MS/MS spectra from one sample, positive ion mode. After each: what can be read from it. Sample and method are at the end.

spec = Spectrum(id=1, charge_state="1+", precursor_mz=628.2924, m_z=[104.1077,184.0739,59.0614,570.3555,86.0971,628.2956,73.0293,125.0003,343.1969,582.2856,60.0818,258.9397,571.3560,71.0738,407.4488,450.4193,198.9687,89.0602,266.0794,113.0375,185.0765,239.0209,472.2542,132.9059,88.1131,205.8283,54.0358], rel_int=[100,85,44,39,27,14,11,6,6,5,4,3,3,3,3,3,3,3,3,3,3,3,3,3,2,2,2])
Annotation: By mass alone: 104.1077 C5H14NO+, 86.0971 C5H12N+, 73.0293 C3H5O2+, 59.0614 C2H7N2+. Often a marker: 104.1077 (choline); isomers are possible. Eluted at 3.2 min.

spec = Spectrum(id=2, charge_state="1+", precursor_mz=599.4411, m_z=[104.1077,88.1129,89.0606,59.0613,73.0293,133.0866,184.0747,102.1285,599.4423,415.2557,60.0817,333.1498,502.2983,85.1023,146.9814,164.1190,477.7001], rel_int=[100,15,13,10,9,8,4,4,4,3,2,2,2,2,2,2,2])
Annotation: By mass alone: 104.1077 C5H14NO+, 89.0606 C4H9O2+, 88.1129 C5H14N+, 73.0293 C3H5O2+, 59.0613 C2H7N2+. Often a marker: 104.1077 (choline); isomers are possible. Eluted at 3.7 min.

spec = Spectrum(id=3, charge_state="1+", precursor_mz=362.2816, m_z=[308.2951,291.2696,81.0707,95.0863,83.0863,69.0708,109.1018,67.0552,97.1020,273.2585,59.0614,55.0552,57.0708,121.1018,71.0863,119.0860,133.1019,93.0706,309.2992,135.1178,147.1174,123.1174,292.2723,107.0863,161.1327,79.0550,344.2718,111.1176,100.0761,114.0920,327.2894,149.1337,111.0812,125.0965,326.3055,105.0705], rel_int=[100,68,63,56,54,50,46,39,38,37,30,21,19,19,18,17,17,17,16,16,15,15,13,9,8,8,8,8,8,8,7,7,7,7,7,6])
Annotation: By mass alone: 109.1018 C8H13+, 97.1020 C7H13+, 95.0863 C7H11+, 83.0863 C6H11+, 81.0707 C6H9+, 69.0708 C5H9+, 67.0552 C5H7+, 59.0614 C2H7N2+. Eluted at 3.7 min.

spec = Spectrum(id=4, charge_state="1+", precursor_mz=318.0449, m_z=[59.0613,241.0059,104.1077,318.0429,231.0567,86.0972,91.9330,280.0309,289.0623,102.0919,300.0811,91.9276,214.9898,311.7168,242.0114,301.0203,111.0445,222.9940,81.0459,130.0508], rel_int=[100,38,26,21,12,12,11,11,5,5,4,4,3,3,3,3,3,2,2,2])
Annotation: By mass alone: 104.1077 C5H14NO+, 86.0972 C5H12N+, 59.0613 C2H7N2+. Often a marker: 104.1077 (choline); isomers are possible. Eluted at 1.6 min.

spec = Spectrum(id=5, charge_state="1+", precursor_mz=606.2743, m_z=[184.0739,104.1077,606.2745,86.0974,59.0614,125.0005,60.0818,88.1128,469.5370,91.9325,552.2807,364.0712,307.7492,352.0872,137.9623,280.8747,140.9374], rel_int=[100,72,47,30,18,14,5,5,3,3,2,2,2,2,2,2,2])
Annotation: By mass alone: 104.1077 C5H14NO+, 86.0974 C5H12N+, 60.0818 C3H10N+, 59.0614 C2H7N2+. Often a marker: 104.1077 (choline); isomers are possible. Eluted at 2.1 min.

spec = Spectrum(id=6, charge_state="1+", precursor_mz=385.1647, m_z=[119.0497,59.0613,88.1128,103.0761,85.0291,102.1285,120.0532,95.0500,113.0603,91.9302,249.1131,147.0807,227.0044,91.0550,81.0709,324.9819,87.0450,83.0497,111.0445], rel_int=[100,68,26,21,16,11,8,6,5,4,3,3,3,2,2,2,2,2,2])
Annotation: Fragments: 119.0497 C8H7O+, 103.0761 C5H11O2+, 95.0500 C6H7O+, 85.0291 C4H5O2+. Best ion formula, uncertain: C22H25O6+. Estimated probability 0.61. Eluted at 2.0 min.
Ranked candidates for C22H24O6 [M+H]+: COC1CC(OC(=O)c2ccc(C)cc2)C(OC(=O)c2ccc(C)cc2)CO1, p=8%; COC1CC(OC(=O)c2ccc(C)cc2)C(COC(=O)c2ccc(C)cc2)O1, p=8%; something else, p=84%

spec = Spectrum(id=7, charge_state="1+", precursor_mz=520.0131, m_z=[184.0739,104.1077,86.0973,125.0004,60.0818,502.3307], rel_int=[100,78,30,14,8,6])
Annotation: By mass alone: 104.1077 C5H14NO+, 86.0973 C5H12N+, 60.0818 C3H10N+. Often a marker: 104.1077 (choline); isomers are possible. Eluted at 3.3 min.

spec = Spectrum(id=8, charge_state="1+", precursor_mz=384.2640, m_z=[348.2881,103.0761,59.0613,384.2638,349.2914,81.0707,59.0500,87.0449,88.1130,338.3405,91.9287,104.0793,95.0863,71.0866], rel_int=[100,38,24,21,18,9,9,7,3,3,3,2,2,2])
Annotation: Mass differences fit HCl to 348.2881. By mass alone: 87.0449 C4H7O2+, 81.0707 C6H9+, 59.0613 C2H7N2+, 59.0500 C3H7O+. Eluted at 3.7 min.

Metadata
Sample origin: Homo sapiens
Mass spectrometer: Q-Exactive
Preparation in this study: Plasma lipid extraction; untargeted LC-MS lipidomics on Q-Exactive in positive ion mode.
This injection: clinical group: normal control; material: plasma; method: positive mode LC-MS, Q-Exactive
Data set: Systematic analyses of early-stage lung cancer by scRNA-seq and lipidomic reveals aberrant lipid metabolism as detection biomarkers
